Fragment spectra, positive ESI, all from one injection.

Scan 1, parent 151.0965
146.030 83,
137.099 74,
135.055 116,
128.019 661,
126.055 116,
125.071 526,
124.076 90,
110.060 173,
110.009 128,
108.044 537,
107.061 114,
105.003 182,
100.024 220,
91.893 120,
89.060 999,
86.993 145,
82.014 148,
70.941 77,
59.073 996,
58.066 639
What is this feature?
Tentatively Triethylene glycol, OCCOCCOCCO (C6H14O4, [M+H]+). Some main peaks are unassigned, so the spectrum may be mixed. Retention time: 6.1 min.

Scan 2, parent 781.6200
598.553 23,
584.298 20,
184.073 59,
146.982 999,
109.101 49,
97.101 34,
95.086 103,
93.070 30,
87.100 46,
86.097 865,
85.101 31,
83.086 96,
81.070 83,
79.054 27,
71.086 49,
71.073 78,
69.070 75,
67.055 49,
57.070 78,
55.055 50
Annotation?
Probably SM 38:1;O2, C43H87N2O6P, as [M+Na]+. This ion alone may not settle the call. (p = 0.77). Retention time: 6.1 min.
Peak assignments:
- 146.982 C2H5NaO4P+
- 109.101 C8H13+
- 95.086 C7H11+
- 86.097 C5H12N+
- 83.086 C6H11+
- 81.070 C6H9+
- 71.086 C5H11+
- 69.070 C5H9+
- 67.055 C5H7+
- 57.070 C4H9+
- 55.055 C4H7+

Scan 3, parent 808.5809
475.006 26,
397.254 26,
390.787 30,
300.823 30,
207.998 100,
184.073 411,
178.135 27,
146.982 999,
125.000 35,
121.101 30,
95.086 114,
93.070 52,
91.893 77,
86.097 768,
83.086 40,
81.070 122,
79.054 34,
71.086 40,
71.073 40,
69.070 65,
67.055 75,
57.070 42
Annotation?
Tentative composition C44H84NNaO8P+. (p = 0.52). Retention time: 6.1 min.
Peak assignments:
- 207.998 C3H8NNaO6P+
- 146.982 C2H5NaO4P+
- 95.086 C7H11+
- 93.070 C7H9+
- 86.097 C5H12N+
- 83.086 C6H11+
- 81.070 C6H9+
- 71.086 C5H11+
- 69.070 C5H9+
- 67.055 C5H7+
- 57.070 C4H9+

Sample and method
Organism or sample type: Homo sapiens
Instrument: Q Exactive
Study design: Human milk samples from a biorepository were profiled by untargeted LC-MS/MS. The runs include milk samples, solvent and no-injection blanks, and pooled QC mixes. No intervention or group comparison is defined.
Material: human milk
